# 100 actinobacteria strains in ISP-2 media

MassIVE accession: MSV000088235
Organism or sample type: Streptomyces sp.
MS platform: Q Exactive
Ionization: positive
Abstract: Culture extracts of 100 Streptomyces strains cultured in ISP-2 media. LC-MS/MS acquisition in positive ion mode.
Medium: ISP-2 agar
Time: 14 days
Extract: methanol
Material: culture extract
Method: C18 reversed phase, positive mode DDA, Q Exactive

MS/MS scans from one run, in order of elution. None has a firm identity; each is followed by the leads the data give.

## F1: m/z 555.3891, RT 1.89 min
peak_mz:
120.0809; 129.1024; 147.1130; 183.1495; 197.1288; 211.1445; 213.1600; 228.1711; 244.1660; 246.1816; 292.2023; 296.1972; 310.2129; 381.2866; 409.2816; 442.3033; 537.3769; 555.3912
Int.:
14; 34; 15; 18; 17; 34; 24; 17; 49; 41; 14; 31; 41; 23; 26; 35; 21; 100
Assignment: By mass alone: 147.1130 C6H15N2O2+, 129.1024 C6H13N2O+, 120.0809 C8H10N+.

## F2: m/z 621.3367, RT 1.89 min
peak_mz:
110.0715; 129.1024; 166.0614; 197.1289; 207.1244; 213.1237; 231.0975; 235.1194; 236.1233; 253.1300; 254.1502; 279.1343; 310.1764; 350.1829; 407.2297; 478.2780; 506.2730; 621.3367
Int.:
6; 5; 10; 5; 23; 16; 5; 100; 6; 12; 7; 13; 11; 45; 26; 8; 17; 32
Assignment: Ion formula probably C28H45N8O8+.
Assigned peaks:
  621.3367 = precursor
  506.2730 = C23H36N7O6+ loss of C5H9NO2
  478.2780 = C22H36N7O5+ loss of C6H9NO3
  407.2297 = C20H31N4O5+
  350.1829 = C16H24N5O4+
  310.1764 = C15H24N3O4+
  279.1343 = C14H19N2O4+
  254.1502 = C12H20N3O3+
  253.1300 = C11H17N4O3+
  235.1194 = C11H15N4O2+
  231.0975 = C9H15N2O5+
  213.1237 = C10H17N2O3+
  207.1244 = C10H15N4O+
  197.1289 = C10H17N2O2+
  166.0614 = C7H8N3O2+
  129.1024 = C6H13N2O+
  110.0715 = C5H8N3+

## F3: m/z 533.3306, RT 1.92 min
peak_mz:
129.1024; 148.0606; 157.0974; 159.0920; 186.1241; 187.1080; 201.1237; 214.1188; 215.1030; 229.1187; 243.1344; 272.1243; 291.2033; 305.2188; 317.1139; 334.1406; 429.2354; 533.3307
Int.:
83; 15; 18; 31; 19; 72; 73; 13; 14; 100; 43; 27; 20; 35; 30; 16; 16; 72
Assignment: Ion formula probably C23H45N6O8+.
Assigned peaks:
  533.3307 = precursor
  429.2354 = C19H33N4O7+ loss of C4H12N2O
  305.2188 = C13H29N4O4+
  291.2033 = C12H27N4O4+
  272.1243 = C11H18N3O5+
  243.1344 = C11H19N2O4+
  229.1187 = C10H17N2O4+
  215.1030 = C9H15N2O4+
  214.1188 = C9H16N3O3+
  201.1237 = C9H17N2O3+
  187.1080 = C8H15N2O3+
  186.1241 = C8H16N3O2+
  159.0920 = C10H11N2+
  157.0974 = C7H13N2O2+
  148.0606 = C5H10NO4+
  129.1024 = C6H13N2O+
